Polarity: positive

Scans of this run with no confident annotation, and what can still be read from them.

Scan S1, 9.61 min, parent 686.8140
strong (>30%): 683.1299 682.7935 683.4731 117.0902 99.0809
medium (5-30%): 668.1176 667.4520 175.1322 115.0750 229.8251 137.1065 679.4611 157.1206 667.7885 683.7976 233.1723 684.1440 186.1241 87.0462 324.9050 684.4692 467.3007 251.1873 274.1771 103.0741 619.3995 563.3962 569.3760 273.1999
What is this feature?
Low-mass fragments fit 137.1065 C8H13N2+, 115.0750 C6H11O2+, 99.0809 C6H11O+. No formula scored well. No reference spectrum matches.

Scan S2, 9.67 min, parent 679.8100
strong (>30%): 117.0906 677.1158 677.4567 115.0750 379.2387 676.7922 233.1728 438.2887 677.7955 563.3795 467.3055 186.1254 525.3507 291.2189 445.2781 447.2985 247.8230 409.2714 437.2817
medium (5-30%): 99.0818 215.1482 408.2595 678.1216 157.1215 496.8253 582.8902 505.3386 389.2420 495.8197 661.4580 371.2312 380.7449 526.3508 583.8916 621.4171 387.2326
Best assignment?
Low-mass fragments fit 117.0906 C6H13O2+, 115.0750 C6H11O2+. No formula scored well. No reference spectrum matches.

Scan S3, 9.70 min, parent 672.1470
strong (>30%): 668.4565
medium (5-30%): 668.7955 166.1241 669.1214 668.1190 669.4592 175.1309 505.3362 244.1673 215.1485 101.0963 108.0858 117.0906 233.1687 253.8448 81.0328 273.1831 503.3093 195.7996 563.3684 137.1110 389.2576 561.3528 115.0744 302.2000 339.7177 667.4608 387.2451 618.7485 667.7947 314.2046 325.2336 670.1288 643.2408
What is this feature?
Low-mass fragments fit 117.0906 C6H13O2+, 101.0963 C6H13O+. No formula scored well. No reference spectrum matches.

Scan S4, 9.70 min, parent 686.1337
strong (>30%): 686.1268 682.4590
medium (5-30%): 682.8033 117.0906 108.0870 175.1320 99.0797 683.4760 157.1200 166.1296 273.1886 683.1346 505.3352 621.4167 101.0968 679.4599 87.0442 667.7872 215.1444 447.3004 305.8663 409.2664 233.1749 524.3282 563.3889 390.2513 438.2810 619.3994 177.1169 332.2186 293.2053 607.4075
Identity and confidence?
Low-mass fragments fit 117.0906 C6H13O2+, 87.0442 C4H7O2+. No formula scored well. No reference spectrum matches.

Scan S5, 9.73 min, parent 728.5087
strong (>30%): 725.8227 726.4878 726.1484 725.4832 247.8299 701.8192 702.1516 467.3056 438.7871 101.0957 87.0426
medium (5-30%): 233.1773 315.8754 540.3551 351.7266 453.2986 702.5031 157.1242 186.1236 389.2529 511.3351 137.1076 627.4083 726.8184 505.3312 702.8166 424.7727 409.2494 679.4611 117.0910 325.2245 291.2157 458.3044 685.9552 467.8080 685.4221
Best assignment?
Low-mass fragments fit 137.1076 C8H13N2+, 117.0910 C6H13O2+, 101.0957 C6H13O+. No formula scored well. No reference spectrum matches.

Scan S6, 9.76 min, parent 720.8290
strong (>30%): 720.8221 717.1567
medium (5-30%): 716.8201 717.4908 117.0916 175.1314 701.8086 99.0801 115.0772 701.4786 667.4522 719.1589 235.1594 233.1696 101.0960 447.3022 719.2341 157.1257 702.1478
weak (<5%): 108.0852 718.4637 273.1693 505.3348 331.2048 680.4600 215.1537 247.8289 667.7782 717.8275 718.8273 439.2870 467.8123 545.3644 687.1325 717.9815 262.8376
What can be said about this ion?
Low-mass fragments fit 101.0960 C6H13O+, 99.0801 C6H11O+. No formula scored well. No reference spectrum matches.

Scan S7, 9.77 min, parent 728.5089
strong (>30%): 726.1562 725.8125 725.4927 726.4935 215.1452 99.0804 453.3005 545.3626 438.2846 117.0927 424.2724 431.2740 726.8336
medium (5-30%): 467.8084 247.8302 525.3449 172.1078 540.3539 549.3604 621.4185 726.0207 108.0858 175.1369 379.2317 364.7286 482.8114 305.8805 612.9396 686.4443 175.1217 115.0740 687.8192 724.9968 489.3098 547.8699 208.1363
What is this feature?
Low-mass fragments fit 172.1078 C7H14N3O2+, 99.0804 C6H11O+. No formula scored well. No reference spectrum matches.

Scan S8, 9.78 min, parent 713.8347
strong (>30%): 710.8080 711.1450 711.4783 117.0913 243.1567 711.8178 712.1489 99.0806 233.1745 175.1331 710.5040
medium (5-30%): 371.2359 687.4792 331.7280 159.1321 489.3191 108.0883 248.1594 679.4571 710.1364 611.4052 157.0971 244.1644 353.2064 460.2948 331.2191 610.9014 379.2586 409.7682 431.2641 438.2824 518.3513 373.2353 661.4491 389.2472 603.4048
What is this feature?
Low-mass fragments fit 157.0971 C7H13N2O2+, 117.0913 C6H13O2+, 99.0806 C6H11O+. No formula scored well. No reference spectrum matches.

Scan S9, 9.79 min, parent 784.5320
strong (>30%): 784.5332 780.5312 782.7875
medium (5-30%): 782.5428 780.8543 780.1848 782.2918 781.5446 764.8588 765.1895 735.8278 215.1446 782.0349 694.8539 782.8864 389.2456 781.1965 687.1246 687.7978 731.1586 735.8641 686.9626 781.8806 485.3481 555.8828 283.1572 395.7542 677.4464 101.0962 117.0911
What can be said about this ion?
Low-mass fragments fit 117.0911 C6H13O2+, 101.0962 C6H13O+. No formula scored well. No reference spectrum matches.

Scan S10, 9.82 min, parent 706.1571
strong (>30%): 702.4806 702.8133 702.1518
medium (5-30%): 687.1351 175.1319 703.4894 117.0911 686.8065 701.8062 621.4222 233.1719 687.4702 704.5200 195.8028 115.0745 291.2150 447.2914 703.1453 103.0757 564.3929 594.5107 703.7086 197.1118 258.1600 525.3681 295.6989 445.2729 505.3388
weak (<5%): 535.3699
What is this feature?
Low-mass fragments fit 117.0911 C6H13O2+, 103.0757 C5H11O2+. No formula scored well. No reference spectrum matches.

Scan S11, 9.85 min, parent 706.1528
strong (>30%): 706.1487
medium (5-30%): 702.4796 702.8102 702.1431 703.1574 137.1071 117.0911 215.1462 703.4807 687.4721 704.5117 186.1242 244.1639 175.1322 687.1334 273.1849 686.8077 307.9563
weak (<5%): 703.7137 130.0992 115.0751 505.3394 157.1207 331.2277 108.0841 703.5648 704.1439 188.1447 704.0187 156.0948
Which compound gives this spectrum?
Low-mass fragments fit 137.1071 C8H13N2+, 117.0911 C6H13O2+, 115.0751 C6H11O2+. No formula scored well. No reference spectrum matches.

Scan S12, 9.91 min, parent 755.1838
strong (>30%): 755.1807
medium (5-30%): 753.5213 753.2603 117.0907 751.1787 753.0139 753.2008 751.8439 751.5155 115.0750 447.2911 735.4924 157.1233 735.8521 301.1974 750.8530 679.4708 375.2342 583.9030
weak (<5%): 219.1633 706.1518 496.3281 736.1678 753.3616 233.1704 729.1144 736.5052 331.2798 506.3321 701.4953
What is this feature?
Low-mass fragments fit 117.0907 C6H13O2+, 115.0750 C6H11O2+. No formula scored well. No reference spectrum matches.

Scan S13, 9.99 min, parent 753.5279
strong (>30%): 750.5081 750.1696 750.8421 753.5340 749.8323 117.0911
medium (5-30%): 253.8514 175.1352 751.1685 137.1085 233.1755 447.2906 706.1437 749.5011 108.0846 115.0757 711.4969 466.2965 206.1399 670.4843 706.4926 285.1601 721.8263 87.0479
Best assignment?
Low-mass fragments fit 117.0911 C6H13O2+, 115.0757 C6H11O2+. No formula scored well. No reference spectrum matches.

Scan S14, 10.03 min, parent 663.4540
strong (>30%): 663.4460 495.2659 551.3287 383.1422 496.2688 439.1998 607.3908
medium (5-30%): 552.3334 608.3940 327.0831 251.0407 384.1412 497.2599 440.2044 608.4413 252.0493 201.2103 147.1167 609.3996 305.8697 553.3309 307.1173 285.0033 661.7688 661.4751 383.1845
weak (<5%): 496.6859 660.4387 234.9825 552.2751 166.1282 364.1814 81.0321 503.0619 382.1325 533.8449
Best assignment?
Mass differences fit C4H8 to 607.3908. Low-mass fragments fit 147.1167 C11H15+. No formula scored well. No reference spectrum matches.

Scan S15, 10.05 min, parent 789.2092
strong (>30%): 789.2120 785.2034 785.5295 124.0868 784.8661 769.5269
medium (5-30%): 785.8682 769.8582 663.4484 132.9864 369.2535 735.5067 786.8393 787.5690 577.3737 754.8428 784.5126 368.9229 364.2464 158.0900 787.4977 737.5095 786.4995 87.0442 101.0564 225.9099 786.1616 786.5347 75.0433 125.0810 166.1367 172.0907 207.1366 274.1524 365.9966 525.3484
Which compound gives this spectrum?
Low-mass fragments fit 124.0868 C6H10N3+, 87.0442 C4H7O2+, 75.0433 C3H7O2+. No formula scored well. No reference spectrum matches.

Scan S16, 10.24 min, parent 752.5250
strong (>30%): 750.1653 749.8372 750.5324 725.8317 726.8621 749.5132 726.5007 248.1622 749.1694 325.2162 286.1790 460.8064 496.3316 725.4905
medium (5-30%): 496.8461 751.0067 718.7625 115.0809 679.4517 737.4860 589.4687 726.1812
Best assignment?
Ion formula probably C42H75NO8P+. This scan alone may not settle the call. Much of the strong signal is not assigned to this ion.
